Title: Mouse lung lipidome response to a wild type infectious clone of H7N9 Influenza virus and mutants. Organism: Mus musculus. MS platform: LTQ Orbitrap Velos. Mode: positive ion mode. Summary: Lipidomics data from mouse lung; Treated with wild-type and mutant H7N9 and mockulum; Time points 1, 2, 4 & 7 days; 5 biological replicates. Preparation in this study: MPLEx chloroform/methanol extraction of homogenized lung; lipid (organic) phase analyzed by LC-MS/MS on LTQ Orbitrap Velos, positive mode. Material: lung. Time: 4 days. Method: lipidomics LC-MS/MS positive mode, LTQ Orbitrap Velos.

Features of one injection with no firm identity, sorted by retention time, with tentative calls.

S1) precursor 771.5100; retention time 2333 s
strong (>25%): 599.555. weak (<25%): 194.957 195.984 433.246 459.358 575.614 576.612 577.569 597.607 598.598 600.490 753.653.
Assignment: Ion formula probably C42H76O10P+. A better scan would help confirm this.

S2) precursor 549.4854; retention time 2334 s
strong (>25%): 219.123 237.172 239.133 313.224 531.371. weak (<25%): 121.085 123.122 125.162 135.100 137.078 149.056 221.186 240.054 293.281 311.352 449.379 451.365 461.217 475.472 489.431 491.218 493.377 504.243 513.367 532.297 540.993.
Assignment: The ion is C35H65O4+. A better scan would help confirm this. Some main peaks are unassigned, so the spectrum may be mixed.

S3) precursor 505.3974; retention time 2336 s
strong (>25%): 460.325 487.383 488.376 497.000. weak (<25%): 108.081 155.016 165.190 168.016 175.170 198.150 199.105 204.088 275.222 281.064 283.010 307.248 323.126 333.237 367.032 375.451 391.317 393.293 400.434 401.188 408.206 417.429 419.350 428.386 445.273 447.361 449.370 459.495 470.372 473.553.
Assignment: Ion formula probably C30H53N2O4+.

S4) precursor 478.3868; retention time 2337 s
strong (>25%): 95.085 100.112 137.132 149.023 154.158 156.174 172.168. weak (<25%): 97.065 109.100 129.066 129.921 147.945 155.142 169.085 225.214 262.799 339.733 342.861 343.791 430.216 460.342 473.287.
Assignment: Low-mass fragments fit 156.174 C10H22N+, 155.142 C10H19O+, 154.158 C10H20N+, 137.132 C10H17+, 100.112 C6H14N+, 97.065 C6H9O+, 95.085 C7H11+. No confident formula. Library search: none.

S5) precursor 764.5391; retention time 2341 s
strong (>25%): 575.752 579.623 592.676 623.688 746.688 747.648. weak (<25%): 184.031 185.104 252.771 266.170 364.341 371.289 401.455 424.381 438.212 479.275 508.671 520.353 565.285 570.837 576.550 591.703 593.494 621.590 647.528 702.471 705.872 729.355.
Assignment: Ion formula probably C40H79NO10P+. Some main peaks are unassigned, so the spectrum may be mixed.

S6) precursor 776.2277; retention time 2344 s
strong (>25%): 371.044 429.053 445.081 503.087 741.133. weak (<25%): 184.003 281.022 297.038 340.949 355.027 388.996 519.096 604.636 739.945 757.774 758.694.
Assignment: Reads as siloxane background ion. A better scan would help confirm this. Confidence 0.93.

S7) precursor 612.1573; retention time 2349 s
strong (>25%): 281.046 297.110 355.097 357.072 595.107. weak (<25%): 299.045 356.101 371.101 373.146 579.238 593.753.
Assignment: Reads as siloxane background ion. A better scan would help confirm this. Confidence 0.93.

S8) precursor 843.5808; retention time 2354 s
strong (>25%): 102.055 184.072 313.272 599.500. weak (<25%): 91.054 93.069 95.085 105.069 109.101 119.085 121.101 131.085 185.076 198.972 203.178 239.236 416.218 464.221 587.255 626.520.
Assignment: Low-mass fragments fit 121.101 C9H13+, 119.085 C9H11+, 102.055 C4H8NO2+, 95.085 C7H11+, 91.054 C7H7+. No confident formula. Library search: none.

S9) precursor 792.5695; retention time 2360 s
strong (>25%): 198.973 575.501 [C37H67O4+]. weak (<25%): 95.085 [C7H11+] 109.101 [C8H13+] 184.073 [C5H15NO4P+] 239.236 [C16H31O+] 263.236 [C18H31O+] 313.273 [C19H37O3+] 337.272 [C21H37O3+].
Assignment: Ion formula probably C42H83NO10P+. Confidence 0.62.

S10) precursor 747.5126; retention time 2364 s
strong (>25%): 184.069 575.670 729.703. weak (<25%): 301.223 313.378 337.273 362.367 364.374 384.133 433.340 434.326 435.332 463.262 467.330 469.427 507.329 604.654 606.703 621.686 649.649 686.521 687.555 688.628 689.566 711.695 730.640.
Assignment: Ion formula probably C40H76O10P+. A better scan would help confirm this. Some main peaks are unassigned, so the spectrum may be mixed.

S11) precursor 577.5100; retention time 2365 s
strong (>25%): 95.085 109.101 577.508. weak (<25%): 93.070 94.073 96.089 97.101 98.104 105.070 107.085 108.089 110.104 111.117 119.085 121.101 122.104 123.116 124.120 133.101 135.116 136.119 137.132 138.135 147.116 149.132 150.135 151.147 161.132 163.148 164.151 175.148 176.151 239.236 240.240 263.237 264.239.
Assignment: Low-mass fragments fit 163.148 C12H19+, 161.132 C12H17+, 151.147 C11H19+, 149.132 C11H17+, 147.116 C11H15+, 137.132 C10H17+, 135.116 C10H15+, 133.101 C10H13+, 123.116 C9H15+, 121.101 C9H13+, 119.085 C9H11+, 111.117 C8H15+, 109.101 C8H13+, 107.085 C8H11+, 105.070 C8H9+, 97.101 C7H13+, 95.085 C7H11+, 93.070 C7H9+. No confident formula. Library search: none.

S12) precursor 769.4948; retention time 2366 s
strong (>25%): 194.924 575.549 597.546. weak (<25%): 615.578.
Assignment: Ion formula probably C40H75NaO10P+.

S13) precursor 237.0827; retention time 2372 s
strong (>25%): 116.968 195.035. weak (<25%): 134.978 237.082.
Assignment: Probably not a sample metabolite as such: calcium adduct ion, CaC8H21O3S+. Confidence 0.93.

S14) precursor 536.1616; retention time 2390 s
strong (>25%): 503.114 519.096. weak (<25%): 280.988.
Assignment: Reads as siloxane background ion. A better scan would help confirm this. Confidence 0.93.

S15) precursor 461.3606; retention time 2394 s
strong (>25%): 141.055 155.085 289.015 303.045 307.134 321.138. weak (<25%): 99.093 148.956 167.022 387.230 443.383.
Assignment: The ion is C29H49O4+. A better scan would help confirm this. Some main peaks are unassigned, so the spectrum may be mixed.

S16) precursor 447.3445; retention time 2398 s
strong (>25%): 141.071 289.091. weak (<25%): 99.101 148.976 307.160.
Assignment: Ion formula probably C28H47O4+. A better scan would help confirm this. Some main peaks are unassigned, so the spectrum may be mixed.
